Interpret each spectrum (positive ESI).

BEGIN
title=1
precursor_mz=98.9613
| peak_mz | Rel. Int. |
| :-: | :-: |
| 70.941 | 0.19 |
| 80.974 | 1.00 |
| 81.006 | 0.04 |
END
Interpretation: Reads as inorganic or metal-containing ion. Observed at 892 s.

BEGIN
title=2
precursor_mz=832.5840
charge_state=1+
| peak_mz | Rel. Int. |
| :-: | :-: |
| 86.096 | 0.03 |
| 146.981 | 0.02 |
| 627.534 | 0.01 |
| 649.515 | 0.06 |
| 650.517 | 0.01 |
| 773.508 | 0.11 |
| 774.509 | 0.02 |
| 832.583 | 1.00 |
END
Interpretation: Ion C48H83NO8P+, likely [M+H]+ of C48H82NO8P; structure open. A better scan would help confirm this. Observed at 871 s.
Peaks:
- 86.096 C5H12N+
- 627.534 C41H71O4+
- 649.515 C36H74O7P+ (C12H9NO lost)
- 773.508 C45H74O8P+ (C3H9N lost)
- 832.583 C48H83NO8P+ precursor

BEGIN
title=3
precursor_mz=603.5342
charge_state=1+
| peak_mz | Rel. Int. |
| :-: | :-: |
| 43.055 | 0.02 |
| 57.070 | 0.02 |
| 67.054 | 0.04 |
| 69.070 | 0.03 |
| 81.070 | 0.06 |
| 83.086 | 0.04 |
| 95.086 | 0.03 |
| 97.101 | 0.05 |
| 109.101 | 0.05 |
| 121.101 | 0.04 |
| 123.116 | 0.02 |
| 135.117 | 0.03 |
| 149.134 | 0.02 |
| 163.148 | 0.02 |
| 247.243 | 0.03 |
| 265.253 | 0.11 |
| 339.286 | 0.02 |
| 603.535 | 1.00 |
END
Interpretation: Ion C39H71O4+, likely [M+H-H2O]+ of C39H72O5; structure open. Observed at 958 s.
Peaks:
- 43.055 C3H7+
- 57.070 C4H9+
- 67.054 C5H7+
- 69.070 C5H9+
- 81.070 C6H9+
- 83.086 C6H11+
- 95.086 C7H11+
- 97.101 C7H13+
- 109.101 C8H13+
- 121.101 C9H13+
- 123.116 C9H15+
- 135.117 C10H15+
- 163.148 C12H19+
- 247.243 C18H31+
- 265.253 C18H33O+
- 603.535 C39H71O4+ precursor

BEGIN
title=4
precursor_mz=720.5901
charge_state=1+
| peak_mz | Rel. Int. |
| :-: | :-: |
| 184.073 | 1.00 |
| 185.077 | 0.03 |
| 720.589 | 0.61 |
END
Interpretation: Ion C40H83NO7P+, likely [M+H]+ of C40H82NO7P; structure open. Likely class: Glycerophospholipids. Observed at 888 s.
Peaks:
- 184.073 C5H15NO4P+
- 720.589 C40H83NO7P+ precursor

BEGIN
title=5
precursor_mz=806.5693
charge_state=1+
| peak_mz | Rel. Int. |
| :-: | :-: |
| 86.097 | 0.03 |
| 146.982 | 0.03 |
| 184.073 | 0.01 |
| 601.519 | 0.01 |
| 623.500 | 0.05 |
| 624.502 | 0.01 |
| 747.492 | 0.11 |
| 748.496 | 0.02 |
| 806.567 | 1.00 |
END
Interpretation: Likely the lipid PC 36:3 (C44H82NO8P, [M+Na]+). Observed at 845 s.
Peaks:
- 86.097 C5H12N+
- 146.982 C2H5NaO4P+
- 601.519 C39H69O4+
- 747.492 C41H73NaO8P+ (C3H9N lost)
- 806.567 C44H82NNaO8P+ precursor

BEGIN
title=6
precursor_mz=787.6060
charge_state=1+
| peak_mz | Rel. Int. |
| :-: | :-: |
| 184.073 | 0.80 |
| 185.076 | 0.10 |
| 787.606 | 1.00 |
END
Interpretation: Ion formula probably C44H85NO8P+. What was isolated is the M+1 isotope of that ion. Observed at 876 s.

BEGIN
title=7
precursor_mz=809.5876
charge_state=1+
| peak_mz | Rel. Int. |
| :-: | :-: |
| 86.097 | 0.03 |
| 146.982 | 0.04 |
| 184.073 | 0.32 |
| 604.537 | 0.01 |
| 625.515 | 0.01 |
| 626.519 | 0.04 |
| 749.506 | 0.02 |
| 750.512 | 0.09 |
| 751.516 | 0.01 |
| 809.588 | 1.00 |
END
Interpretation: Neutral losses: C3H9N to 750.512. Small ions: 86.097 C5H12N+. No formula scored well. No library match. Observed at 880 s.

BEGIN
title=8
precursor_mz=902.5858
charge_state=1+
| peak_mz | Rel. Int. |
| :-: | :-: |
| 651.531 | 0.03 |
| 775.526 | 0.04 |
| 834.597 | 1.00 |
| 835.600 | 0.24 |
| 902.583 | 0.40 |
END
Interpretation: Ion formula probably C49H86NNaO10P+. This ion alone may not settle the call. Observed at 895 s.

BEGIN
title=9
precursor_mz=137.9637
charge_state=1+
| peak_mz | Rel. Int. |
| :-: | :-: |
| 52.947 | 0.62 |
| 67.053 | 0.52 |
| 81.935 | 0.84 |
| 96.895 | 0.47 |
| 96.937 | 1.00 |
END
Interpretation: Reads as inorganic or metal-containing ion. Observed at 950 s.

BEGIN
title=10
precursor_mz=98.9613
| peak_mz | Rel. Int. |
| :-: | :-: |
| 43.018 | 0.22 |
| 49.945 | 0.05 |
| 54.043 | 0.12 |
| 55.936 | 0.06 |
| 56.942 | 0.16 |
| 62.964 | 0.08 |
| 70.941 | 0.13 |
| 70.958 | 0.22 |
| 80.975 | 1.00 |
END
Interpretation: Reads as inorganic or metal-containing ion. Observed at 964 s.

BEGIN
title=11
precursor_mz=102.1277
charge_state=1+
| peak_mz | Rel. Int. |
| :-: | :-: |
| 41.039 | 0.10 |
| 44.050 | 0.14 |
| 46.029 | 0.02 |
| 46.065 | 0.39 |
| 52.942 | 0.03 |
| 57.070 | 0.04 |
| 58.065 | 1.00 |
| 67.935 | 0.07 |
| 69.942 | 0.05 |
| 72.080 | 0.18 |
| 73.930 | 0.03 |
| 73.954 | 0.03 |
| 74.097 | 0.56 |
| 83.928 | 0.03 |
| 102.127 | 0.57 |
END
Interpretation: Tentatively Triethylamine, CCN(CC)CC or a related isomer (C6H15N, [M+H]+). Observed at 963 s.
Peaks:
- 41.039 C3H5+ (C3H11N lost)
- 44.050 C2H6N+ (C4H10 lost)
- 46.065 C2H8N+ (C4H8 lost)
- 58.065 C3H8N+ (C3H8 lost)
- 72.080 C4H10N+ (C2H6 lost)
- 74.097 C4H12N+ (C2H4 lost)
- 102.127 C6H16N+ precursor
Possible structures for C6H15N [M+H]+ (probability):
- Triethylamine, CCN(CC)CC 47%
- other 53%

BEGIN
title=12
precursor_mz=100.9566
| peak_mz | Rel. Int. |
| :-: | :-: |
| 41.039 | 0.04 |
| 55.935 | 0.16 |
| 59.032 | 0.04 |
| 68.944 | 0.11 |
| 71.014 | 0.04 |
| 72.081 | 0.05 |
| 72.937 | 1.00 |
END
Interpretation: Reads as inorganic or metal-containing ion. Observed at 974 s.

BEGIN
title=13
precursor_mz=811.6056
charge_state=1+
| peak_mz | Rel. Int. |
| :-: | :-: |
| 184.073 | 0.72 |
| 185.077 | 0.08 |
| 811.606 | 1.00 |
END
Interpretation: [M+H]+ of PC 38:4, C46H84NO8P. What was isolated is the M+1 isotope of that ion. Observed at 867 s.

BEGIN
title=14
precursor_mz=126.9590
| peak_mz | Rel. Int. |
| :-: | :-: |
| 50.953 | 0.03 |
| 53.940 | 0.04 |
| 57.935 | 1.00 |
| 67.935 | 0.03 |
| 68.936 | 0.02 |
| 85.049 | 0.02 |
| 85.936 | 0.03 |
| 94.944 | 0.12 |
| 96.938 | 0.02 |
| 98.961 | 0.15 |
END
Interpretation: Reads as inorganic or metal-containing ion. Observed at 950 s.

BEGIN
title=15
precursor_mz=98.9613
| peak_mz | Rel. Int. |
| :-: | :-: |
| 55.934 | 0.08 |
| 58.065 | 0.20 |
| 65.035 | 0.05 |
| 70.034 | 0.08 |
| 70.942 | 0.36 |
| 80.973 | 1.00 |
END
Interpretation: Reads as inorganic or metal-containing ion. Observed at 928 s.

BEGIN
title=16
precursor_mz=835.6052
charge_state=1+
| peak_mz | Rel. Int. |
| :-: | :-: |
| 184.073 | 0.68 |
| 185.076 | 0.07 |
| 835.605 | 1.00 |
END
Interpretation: Likely the lipid PC 40:6 (C48H84NO8P, [M+H]+). What was isolated is the M+1 isotope of that ion. Observed at 864 s.

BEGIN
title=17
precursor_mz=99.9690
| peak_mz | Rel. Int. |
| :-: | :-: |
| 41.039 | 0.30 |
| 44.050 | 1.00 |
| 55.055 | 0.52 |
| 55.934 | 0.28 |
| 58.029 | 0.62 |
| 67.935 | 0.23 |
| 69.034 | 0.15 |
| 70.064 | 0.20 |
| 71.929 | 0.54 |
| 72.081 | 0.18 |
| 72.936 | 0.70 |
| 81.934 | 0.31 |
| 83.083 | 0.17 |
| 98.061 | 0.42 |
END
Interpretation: No formula scored well. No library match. Observed at 979 s.

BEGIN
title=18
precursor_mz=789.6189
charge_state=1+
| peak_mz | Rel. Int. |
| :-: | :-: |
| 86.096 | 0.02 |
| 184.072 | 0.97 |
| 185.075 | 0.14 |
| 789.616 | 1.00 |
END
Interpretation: Likely the lipid PC 36:1 (C44H86NO8P, [M+H]+). What was isolated is the M+1 isotope of that ion. Observed at 929 s.

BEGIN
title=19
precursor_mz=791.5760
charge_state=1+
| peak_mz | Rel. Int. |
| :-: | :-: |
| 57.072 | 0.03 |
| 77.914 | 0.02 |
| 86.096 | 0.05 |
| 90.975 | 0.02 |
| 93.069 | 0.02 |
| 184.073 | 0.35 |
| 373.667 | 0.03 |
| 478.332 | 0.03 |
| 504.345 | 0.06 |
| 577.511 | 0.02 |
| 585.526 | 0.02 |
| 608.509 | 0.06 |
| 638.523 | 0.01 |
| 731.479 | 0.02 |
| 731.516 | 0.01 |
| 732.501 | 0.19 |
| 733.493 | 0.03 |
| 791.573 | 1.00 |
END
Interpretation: Neutral losses: C3H9N to 732.501. Small ions: 93.069 C7H9+, 86.096 C5H12N+. No formula scored well. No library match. Observed at 857 s.

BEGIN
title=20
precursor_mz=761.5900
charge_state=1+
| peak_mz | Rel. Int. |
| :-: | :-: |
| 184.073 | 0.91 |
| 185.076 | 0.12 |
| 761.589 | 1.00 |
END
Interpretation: Likely the lipid PC 34:1 (C42H82NO8P, [M+H]+). What was isolated is the M+1 isotope of that ion. Observed at 858 s.

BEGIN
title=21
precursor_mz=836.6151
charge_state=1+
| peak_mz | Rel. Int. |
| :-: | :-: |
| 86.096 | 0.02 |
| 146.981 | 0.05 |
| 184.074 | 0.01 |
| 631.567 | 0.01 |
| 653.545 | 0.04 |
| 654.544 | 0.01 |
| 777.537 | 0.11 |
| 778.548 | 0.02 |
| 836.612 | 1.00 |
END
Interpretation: Ion formula probably C46H88NNaO8P+. Likely class: Glycerophospholipids. Observed at 934 s.
Peaks:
- 86.096 C5H12N+
- 146.981 C2H5NaO4P+
- 631.567 C41H75O4+
- 777.537 C43H79NaO8P+ (C3H9N lost)
- 778.548 C43H80NaO8P+•
- 836.612 C46H88NNaO8P+ precursor

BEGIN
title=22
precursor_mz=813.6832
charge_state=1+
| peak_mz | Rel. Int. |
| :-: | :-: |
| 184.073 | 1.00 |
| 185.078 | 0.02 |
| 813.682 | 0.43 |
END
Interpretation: Ion C47H94N2O6P+, likely [M+H]+ of C47H93N2O6P; structure open. Likely class: Sphingolipids. Observed at 968 s.
Peaks:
- 184.073 C5H15NO4P+
- 813.682 C47H94N2O6P+ precursor

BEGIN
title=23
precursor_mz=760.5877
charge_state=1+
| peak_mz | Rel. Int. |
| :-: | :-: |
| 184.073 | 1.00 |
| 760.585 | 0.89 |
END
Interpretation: Ion C42H83NO8P+, likely [M+H]+ of C42H82NO8P; structure open. Likely class: Glycerophospholipids. Observed at 859 s.
Peaks:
- 184.073 C5H15NO4P+
- 760.585 C42H83NO8P+ precursor

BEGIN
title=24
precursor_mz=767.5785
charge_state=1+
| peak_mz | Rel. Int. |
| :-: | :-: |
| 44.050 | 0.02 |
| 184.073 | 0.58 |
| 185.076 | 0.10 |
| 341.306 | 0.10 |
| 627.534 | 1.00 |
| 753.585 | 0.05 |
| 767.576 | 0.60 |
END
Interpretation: Ion formula C44H81NO7P+; adduct and structure open. What was isolated is the M+1 isotope of that ion. Observed at 846 s.

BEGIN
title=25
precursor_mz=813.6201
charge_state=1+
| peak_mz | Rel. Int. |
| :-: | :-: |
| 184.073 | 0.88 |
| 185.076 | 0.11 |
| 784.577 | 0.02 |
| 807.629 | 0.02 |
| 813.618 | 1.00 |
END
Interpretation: [M+H]+ of PC 38:3, C46H86NO8P. What was isolated is the M+1 isotope of that ion. Observed at 906 s.

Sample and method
Source: Homo sapiens
Acquired on: 6545 Q-TOF LC/MS
Dose: 5 uL injection
Method: reversed-phase LC
Project: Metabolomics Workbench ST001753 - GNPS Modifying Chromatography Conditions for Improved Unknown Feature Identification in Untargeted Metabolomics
